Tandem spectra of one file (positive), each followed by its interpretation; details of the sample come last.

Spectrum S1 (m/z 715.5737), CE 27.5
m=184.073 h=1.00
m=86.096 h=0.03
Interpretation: Likely the lipid SM 35:2;O2 (C40H79N2O6P, [M+H]+). RT 15.5 min.

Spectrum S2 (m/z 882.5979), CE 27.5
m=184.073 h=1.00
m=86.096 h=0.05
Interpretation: Likely the lipid PC 44:10 (C52H84NO8P, [M+H]+). RT 15.6 min.
Fragment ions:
  86.096 = C5H12N+

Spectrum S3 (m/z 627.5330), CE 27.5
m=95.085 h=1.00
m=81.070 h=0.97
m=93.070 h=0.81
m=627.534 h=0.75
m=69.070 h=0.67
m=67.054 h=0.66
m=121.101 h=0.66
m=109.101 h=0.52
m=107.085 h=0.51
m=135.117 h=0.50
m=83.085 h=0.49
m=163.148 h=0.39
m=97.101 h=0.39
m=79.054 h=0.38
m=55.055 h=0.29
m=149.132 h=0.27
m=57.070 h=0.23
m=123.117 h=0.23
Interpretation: Tentative composition C41H71O4+. Likely class: Glycerolipids. RT 15.6 min.
Fragment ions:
  627.534 = C41H71O4+ precursor
  163.148 = C12H19+
  149.132 = C11H17+
  135.117 = C10H15+
  123.117 = C9H15+
  121.101 = C9H13+
  109.101 = C8H13+
  107.085 = C8H11+
  97.101 = C7H13+
  95.085 = C7H11+
  93.070 = C7H9+
  83.085 = C6H11+
  81.070 = C6H9+
  79.054 = C6H7+
  69.070 = C5H9+
  67.054 = C5H7+
  57.070 = C4H9+
  55.055 = C4H7+

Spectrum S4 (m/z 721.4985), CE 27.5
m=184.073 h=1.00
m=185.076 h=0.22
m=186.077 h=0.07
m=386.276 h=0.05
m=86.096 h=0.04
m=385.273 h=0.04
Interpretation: Tentative composition C41H71NO7P+. What was isolated is the M+1 isotope of that ion. The spectrum may be mixed. RT 15.6 min.

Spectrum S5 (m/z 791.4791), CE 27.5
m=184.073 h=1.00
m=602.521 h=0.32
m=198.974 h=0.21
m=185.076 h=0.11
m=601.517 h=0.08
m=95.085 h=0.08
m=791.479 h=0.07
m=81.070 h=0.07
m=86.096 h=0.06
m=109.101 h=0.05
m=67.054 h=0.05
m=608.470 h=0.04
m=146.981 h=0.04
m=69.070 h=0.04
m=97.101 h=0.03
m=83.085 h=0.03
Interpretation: Small ions: 109.101 C8H13+, 95.085 C7H11+, 86.096 C5H12N+, 81.070 C6H9+. No formula scored well. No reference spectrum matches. The spectrum may be mixed. RT 15.6 min.

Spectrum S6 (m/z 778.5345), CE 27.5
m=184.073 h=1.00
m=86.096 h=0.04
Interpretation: Tentative composition C42H78NNaO8P+. Likely class: Glycerophospholipids. This ion alone may not settle the call. RT 15.6 min.

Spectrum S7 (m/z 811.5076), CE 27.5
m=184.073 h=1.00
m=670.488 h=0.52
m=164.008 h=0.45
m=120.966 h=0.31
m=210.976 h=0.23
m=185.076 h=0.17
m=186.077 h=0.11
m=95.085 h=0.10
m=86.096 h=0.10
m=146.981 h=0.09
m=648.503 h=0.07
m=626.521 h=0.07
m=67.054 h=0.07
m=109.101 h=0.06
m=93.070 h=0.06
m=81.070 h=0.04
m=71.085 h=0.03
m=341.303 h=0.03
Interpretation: Tentative composition C45H74NNaO8P+. Likely class: Glycerophospholipids. What was isolated is the M+1 isotope of that ion. RT 15.6 min.

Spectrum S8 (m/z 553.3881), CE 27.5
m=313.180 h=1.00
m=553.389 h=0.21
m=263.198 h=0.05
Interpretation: [M+Na]+ of C30H58O5S; probably CCCCCCCCCCCCOC(=O)CCSCCC(=O)OCCCCCCC(O)CCCCC or a near isomer. Likely class: Carboxylic acids and derivatives. This ion alone may not settle the call. RT 15.7 min.
Fragment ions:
  553.389 = C30H58NaO5S+ precursor
  313.180 = C15H30NaO3S+
  263.198 = C15H28NaO2+

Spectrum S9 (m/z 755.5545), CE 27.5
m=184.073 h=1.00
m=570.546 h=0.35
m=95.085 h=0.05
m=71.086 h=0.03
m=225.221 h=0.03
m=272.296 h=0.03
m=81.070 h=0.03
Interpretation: Small ions: 95.085 C7H11+. No formula scored well. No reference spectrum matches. RT 15.7 min.

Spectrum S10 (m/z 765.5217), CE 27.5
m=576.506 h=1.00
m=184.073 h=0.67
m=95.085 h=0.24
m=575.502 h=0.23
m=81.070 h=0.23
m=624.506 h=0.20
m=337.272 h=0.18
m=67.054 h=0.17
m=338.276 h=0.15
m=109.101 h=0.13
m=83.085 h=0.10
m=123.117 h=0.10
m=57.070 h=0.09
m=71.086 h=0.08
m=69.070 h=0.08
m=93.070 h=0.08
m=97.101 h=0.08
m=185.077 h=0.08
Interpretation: Tentative composition C43H75NO8P+. Likely class: Glycerophospholipids. What was isolated is the M+1 isotope of that ion. The spectrum may be mixed. RT 15.7 min.

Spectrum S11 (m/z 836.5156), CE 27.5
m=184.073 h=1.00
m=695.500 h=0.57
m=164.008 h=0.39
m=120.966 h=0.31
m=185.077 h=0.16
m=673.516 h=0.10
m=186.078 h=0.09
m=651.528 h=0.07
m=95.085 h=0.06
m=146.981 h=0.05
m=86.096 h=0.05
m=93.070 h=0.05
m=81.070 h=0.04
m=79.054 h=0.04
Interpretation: Small ions: 95.085 C7H11+, 86.096 C5H12N+. No formula scored well. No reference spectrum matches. RT 15.7 min.

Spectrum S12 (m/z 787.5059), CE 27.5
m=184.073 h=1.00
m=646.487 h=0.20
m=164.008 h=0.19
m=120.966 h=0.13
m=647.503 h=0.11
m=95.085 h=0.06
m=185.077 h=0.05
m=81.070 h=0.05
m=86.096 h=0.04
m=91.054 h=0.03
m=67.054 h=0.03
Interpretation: Tentative composition C43H74NNaO8P+. Likely class: Glycerophospholipids. What was isolated is the M+1 isotope of that ion. RT 15.7 min.

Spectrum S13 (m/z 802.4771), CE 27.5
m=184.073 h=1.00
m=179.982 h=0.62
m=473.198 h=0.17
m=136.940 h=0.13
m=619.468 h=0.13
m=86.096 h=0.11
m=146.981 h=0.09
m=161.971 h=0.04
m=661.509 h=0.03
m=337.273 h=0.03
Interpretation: Tentatively the lipid PE 38:6 (C43H74NO8P, [M+K]+). This ion alone may not settle the call. RT 15.8 min.
Fragment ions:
  179.982 = C2H8KNO4P+
  86.096 = C5H12N+

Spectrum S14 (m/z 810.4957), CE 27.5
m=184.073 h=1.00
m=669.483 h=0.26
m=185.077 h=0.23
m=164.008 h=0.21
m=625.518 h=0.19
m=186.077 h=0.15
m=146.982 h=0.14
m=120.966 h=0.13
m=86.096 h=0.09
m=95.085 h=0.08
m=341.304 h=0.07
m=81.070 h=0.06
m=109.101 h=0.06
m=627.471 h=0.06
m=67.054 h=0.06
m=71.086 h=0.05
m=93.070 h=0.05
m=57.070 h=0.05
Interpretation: Small ions: 109.101 C8H13+, 95.085 C7H11+, 93.070 C7H9+, 86.096 C5H12N+, 81.070 C6H9+, 71.086 C5H11+, 67.054 C5H7+, 57.070 C4H9+. No formula scored well. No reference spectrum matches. The spectrum may be mixed. RT 15.8 min.

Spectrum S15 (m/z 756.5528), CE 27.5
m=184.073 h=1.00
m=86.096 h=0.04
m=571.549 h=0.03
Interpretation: Ion C42H79NO8P+, likely [M+H]+ of C42H78NO8P; structure open. Likely class: Glycerophospholipids. RT 15.8 min.

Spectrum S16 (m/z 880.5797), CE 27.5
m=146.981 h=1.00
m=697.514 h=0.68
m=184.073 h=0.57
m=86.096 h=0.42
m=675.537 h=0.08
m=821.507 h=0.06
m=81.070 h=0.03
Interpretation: Likely the lipid PC 42:8 (C50H84NO8P, [M+Na]+). RT 15.8 min.
Fragment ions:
  821.507 = C47H75NaO8P+ (loss of C3H9N)
  146.981 = C2H5NaO4P+
  86.096 = C5H12N+

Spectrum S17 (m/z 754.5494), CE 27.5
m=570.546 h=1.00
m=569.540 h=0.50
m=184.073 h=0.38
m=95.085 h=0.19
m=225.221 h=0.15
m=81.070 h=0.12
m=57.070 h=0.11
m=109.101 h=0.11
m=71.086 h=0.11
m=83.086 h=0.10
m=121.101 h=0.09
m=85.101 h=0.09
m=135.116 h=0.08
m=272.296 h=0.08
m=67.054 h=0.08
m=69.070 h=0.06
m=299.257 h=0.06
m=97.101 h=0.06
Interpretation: Small ions: 135.116 C10H15+, 121.101 C9H13+, 109.101 C8H13+, 97.101 C7H13+, 95.085 C7H11+, 85.101 C6H13+, 83.086 C6H11+, 81.070 C6H9+, 71.086 C5H11+, 69.070 C5H9+, 67.054 C5H7+, 57.070 C4H9+. No formula scored well. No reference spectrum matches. RT 15.8 min.

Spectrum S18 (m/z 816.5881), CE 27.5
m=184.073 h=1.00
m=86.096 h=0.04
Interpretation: Tentative composition C46H84NNaO7P+. Likely class: Glycerophospholipids. RT 15.8 min.
Fragment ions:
  86.096 = C5H12N+

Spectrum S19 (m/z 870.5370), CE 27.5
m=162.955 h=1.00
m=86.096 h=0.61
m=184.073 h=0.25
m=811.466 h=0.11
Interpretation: Tentative composition C48H82KNO8P+. This ion alone may not settle the call. RT 15.8 min.
Fragment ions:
  811.466 = C45H73KO8P+ (loss of C3H9N)
  162.955 = C2H5KO4P+
  86.096 = C5H12N+

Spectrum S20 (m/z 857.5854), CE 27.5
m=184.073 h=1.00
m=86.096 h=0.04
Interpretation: Likely the lipid PC 42:9 (C50H82NO8P, [M+H]+). What was isolated is the M+1 isotope of that ion. RT 15.8 min.

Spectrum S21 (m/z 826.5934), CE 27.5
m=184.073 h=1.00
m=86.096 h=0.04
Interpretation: Likely the lipid PC 38:4;O (C46H84NO9P, [M+H]+). RT 15.8 min.

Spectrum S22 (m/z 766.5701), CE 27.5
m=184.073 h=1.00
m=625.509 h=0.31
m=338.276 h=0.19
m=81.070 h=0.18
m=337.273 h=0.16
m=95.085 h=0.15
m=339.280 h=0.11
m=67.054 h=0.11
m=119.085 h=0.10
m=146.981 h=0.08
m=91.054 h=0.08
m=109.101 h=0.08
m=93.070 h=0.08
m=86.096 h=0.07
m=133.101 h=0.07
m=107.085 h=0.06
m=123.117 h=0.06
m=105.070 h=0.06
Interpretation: Tentative composition C44H81NO7P+. A better scan would help confirm this. The spectrum may be mixed. RT 15.9 min.
Fragment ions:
  337.273 = C21H37O3+
  133.101 = C10H13+
  123.117 = C9H15+
  119.085 = C9H11+
  109.101 = C8H13+
  107.085 = C8H11+
  105.070 = C8H9+
  95.085 = C7H11+
  93.070 = C7H9+
  91.054 = C7H7+
  86.096 = C5H12N+
  81.070 = C6H9+
  67.054 = C5H7+

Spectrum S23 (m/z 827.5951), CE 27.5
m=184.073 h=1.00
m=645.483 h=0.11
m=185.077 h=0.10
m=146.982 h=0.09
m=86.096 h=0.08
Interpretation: Likely the lipid PC 38:4;O (C46H84NO9P, [M+H]+). What was isolated is the M+1 isotope of that ion. RT 15.9 min.

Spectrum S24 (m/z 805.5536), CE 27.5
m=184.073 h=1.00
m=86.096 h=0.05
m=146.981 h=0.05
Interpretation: Tentative composition C44H80NNaO8P+. Likely class: Glycerophospholipids. What was isolated is the M+1 isotope of that ion. RT 15.9 min.

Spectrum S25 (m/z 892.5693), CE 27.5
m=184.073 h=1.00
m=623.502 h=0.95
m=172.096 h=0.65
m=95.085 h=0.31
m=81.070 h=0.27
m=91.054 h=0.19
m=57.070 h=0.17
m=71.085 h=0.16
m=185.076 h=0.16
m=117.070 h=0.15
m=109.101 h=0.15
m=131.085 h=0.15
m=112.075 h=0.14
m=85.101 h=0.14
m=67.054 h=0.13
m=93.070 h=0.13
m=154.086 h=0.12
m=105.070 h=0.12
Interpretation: Small ions: 172.096 C8H14NO3+, 154.086 C8H12NO2+, 131.085 C10H11+, 117.070 C9H9+, 112.075 C6H10NO+, 109.101 C8H13+, 105.070 C8H9+, 95.085 C7H11+, 93.070 C7H9+, 91.054 C7H7+, 85.101 C6H13+, 81.070 C6H9+, 71.085 C5H11+, 67.054 C5H7+, 57.070 C4H9+. No formula scored well. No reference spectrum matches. RT 15.9 min.

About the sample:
Mass spectrometer: Thermo Q Exactive Orbitrap
Study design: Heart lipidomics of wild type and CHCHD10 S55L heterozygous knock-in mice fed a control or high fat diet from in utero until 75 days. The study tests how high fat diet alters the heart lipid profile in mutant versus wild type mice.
Run type: pooled QC
Method: positive mode
Sample: genotype: WT; material: Heart; treatment: Control Diet
Title: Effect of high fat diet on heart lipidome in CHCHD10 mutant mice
